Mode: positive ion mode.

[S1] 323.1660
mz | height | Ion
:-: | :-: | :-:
323.165 | 10 | precursor
281.119 | 9 | C18H17O3+
243.102 | 10 | C15H15O3+
215.108 | 8 | C14H15O2+
202.100 | 9 | 
201.092 | 8 | C13H13O2+
189.092 | 16 | C12H13O2+
185.097 | 8 | C13H13O+
177.091 | 28 | 
176.084 | 100 | 
175.076 | 15 | C11H11O2+
171.082 | 7 | C12H11O+
162.065 | 9 | 
161.061 | 73 | C10H9O2+
157.066 | 7 | C11H9O+
151.077 | 48 | C9H11O2+
147.082 | 10 | C10H11O+
146.073 | 10 | 
145.065 | 9 | C10H9O+
133.066 | 46 | C9H9O+
107.050 | 18 | C7H7O+
105.071 | 14 | C8H9+
What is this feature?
The ion is C21H23O3+. This scan alone may not settle the call. Estimated probability 0.90. RT = 5.9 min

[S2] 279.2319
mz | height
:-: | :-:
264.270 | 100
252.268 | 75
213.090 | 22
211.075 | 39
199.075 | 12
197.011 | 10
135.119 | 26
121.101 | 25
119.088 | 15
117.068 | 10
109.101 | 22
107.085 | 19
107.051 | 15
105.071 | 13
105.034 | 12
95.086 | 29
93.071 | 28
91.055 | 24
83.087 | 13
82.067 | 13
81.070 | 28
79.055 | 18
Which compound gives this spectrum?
The ion is C18H31O2+. Much of the strong signal is not assigned to this ion. RT = 6.3 min

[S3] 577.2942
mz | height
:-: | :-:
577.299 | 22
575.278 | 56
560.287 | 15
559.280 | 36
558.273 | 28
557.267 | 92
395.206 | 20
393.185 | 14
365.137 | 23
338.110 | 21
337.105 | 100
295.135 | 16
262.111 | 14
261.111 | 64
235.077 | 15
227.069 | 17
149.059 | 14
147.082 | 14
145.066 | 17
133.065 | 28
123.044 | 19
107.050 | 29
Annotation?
Ion formula probably C38H41O5+. This ion alone may not settle the call. RT = 6.5 min

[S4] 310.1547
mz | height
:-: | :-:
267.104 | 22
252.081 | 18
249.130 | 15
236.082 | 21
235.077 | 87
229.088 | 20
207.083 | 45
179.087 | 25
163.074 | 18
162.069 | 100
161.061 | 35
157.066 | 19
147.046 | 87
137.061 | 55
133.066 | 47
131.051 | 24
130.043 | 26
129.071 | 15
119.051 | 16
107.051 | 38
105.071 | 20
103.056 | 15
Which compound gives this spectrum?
Fragments with one fitting formula: 129.071 C10H9+, 105.071 C8H9+, 103.056 C8H7+. Ranked ion formulas (unconfirmed): C18H20N3O2+ (100% of fragment height). RT = 5.4 min

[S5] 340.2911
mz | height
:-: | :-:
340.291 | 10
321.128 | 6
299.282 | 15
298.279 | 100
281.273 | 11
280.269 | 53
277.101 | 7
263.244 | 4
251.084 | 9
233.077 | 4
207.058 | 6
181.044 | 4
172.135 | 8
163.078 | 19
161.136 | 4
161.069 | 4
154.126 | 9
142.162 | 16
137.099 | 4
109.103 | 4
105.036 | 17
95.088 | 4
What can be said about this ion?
Neutral losses: C2H2O to 298.279, C2H4O2 to 280.269. RT = 7.5 min

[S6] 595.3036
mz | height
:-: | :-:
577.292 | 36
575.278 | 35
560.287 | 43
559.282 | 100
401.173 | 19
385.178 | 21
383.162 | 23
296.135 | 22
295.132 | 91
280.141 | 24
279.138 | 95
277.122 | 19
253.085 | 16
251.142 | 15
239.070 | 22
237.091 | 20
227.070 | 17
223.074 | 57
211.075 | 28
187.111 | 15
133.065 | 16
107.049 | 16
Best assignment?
Neutral losses: H2O to 577.292, 2 H2O to 559.282. Ranked ion formulas (unconfirmed): C33H43N2O8+ (100% of fragment height). RT = 6.7 min

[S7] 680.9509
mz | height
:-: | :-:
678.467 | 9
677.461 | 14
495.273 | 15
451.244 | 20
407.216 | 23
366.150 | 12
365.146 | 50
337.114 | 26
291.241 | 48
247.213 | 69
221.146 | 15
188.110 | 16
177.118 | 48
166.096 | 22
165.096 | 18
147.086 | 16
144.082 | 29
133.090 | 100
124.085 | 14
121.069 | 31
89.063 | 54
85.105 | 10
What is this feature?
Fragments with one fitting formula: 144.082 C10H10N+. RT = 7.0 min

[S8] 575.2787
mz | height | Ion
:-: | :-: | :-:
575.282 | 73 | precursor
559.289 | 30 | 
557.272 | 31 | C38H37O4+
400.164 | 25 | 
399.158 | 23 | C26H23O4+
398.188 | 27 | 
365.138 | 18 | C22H21O5+
337.105 | 100 | 
305.153 | 21 | C21H21O2+
295.135 | 18 | C19H19O3+
279.138 | 33 | C19H19O2+
277.122 | 22 | C19H17O2+
261.110 | 63 | 
239.071 | 22 | C15H11O3+
237.090 | 27 | C16H13O2+
223.077 | 29 | C15H11O2+
213.091 | 19 | C14H13O2+
211.076 | 25 | C14H11O2+
187.113 | 50 | C13H15O+
133.065 | 35 | C9H9O+
123.044 | 20 | C7H7O2+
107.051 | 23 | C7H7O+
Identity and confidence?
Likely formula C38H38O5 ([M+H]+, ion C38H39O5+). This scan alone may not settle the call. Estimated probability 0.75. RT = 6.3 min

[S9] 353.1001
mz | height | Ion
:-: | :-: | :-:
351.214 | 7 | 
337.208 | 6 | 
296.260 | 10 | 
291.230 | 6 | 
278.254 | 4 | 
261.224 | 5 | 
261.104 | 4 | 
247.086 | 11 | 
234.083 | 11 | 
233.079 | 100 | C11H14NaO4+
229.075 | 6 | 
215.025 | 3 | 
159.118 | 7 | C12H15+
158.104 | 4 | 
140.107 | 5 | 
128.144 | 8 | 
107.087 | 7 | C8H11+
95.088 | 10 | C7H11+
93.073 | 4 | 
81.070 | 5 | C6H9+
What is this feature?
Ion formula probably C18H18NaO6+. Estimated probability 0.69. RT = 6.2 min.
Possible structures for C18H18O6 [M+Na]+ (probability): O=C(OCCOCCOC(=O)c1ccccc1O)c1ccccc1 (in silico) 22% | none of these 78%

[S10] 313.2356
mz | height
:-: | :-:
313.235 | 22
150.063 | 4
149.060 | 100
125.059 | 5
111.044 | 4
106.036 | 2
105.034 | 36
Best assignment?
Ranked ion formulas (unconfirmed): C16H34NaO4+ (72% of fragment height). RT = 6.6 min

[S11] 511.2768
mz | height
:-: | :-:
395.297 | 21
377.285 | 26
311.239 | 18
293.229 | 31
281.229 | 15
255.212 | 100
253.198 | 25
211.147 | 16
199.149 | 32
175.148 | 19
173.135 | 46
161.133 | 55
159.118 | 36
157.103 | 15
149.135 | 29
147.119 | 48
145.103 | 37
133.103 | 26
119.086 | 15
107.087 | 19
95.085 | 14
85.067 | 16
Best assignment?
Fragments with one fitting formula: 159.118 C12H15+, 157.103 C12H13+, 145.103 C11H13+, 107.087 C8H11+. RT = 5.5 min

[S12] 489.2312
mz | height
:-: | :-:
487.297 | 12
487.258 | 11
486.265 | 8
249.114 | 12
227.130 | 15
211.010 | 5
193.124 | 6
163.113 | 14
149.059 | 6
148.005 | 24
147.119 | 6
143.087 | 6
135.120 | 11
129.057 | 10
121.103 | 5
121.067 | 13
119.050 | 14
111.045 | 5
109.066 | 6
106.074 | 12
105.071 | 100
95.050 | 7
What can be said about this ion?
Fragments with one fitting formula: 143.087 C11H11+, 121.103 C9H13+, 105.071 C8H9+. RT = 5.3 min

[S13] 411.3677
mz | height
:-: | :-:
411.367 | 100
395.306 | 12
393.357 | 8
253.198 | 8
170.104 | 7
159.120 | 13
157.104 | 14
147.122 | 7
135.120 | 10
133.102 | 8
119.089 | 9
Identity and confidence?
Ion formula probably C29H47O+. This scan alone may not settle the call. RT = 8.0 min

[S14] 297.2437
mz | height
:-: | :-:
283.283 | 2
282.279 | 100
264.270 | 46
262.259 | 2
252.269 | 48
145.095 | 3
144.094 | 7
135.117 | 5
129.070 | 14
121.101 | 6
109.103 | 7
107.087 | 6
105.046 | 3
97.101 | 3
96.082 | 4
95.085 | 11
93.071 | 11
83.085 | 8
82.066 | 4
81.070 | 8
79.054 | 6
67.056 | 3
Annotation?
Ion formula probably C18H33O3+. Much of the strong signal is not assigned to this ion. RT = 6.3 min

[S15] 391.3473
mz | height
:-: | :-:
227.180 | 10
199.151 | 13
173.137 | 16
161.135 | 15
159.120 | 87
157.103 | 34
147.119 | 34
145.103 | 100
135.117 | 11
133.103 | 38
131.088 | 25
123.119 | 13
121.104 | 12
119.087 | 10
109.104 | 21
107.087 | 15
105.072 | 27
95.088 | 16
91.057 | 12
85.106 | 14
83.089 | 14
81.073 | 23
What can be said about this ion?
Fragments with one fitting formula: 157.103 C12H13+, 147.119 C11H15+, 145.103 C11H13+, 123.119 C9H15+, 119.087 C9H11+, 107.087 C8H11+. RT = 7.9 min

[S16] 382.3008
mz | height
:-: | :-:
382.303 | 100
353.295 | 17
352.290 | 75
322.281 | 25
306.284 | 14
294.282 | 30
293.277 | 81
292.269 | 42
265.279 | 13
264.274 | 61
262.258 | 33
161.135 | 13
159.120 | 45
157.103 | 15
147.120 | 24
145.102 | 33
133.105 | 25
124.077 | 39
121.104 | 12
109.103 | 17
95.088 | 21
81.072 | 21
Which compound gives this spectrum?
Neutral losses: CH2O to 352.290, C2H4O2 to 322.281. Fragments with one fitting formula: 109.103 C8H13+. RT = 7.6 min

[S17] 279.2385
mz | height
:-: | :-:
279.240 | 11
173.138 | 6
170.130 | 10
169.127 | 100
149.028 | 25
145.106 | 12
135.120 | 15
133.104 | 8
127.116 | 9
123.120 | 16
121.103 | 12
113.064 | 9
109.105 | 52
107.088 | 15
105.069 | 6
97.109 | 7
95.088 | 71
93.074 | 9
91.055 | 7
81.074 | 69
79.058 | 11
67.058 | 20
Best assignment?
Not annotated. RT = 7.0 min

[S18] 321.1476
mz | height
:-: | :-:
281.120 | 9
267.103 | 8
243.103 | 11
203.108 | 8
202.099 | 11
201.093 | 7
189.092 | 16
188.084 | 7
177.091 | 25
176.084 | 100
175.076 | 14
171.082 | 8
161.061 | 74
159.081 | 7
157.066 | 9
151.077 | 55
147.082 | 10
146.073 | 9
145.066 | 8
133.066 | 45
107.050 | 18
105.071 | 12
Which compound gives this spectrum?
Reads as calcium adduct ion (CaC12H27NO6+). Estimated probability 0.53. RT = 5.9 min

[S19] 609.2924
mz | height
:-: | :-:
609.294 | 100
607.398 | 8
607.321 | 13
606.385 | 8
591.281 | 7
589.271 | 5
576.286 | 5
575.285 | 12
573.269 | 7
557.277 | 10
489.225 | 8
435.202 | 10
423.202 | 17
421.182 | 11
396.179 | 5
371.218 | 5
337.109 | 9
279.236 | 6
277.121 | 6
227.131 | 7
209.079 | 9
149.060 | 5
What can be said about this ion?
Neutral losses: H2O to 591.281, 2 H2O to 573.269. RT = 5.5 min

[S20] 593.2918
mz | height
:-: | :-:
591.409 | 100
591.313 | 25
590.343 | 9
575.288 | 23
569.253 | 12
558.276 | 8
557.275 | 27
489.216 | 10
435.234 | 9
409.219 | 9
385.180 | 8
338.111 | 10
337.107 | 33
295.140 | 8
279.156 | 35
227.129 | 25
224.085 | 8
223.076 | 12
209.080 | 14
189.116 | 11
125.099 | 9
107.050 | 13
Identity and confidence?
Neutral losses: 2 H2O to 557.275. RT = 5.6 min

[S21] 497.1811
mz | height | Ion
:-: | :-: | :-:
497.182 | 100 | precursor
495.293 | 1 | 
495.246 | 1 | 
397.319 | 1 | 
382.101 | 5 | 
381.096 | 20 | C19H18NaO7+
375.142 | 3 | C18H24NaO7+
305.102 | 1 | 
278.068 | 3 | 
277.071 | 14 | 
261.113 | 2 | 
253.143 | 1 | C12H22NaO4+
234.082 | 3 | 
233.080 | 21 | 
163.078 | 1 | C10H11O2+
135.116 | 1 | 
133.102 | 1 | C10H13+
133.086 | 1 | C6H13O3+
129.053 | 8 | C4H10NaO3+
109.101 | 1 | 
105.035 | 2 | C7H5O+
95.086 | 1 | C7H11+
Identity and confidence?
Likely formula C25H30O9 ([M+Na]+, ion C25H30NaO9+). Class: Benzene and substituted derivatives. Estimated probability 0.88. RT = 5.7 min

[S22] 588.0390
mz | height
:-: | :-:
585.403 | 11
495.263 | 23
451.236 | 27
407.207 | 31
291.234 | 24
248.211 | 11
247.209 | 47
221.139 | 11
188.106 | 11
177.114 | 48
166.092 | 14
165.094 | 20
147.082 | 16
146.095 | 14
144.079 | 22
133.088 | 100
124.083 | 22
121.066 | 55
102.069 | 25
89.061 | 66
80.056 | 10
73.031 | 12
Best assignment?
Fragments with one fitting formula: 89.061 C4H9O2+. Often a marker: 89.061 (polyethylene glycol unit); isomers are possible. RT = 6.9 min

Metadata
Source: Homo sapiens
Mass spectrometer: maXis
Preparation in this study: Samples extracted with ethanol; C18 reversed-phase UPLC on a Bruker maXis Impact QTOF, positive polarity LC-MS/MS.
Method: C18 RP-UPLC maXis Impact positive mode
Material: feces
Clinical group: healthy late preterm infant
Tags: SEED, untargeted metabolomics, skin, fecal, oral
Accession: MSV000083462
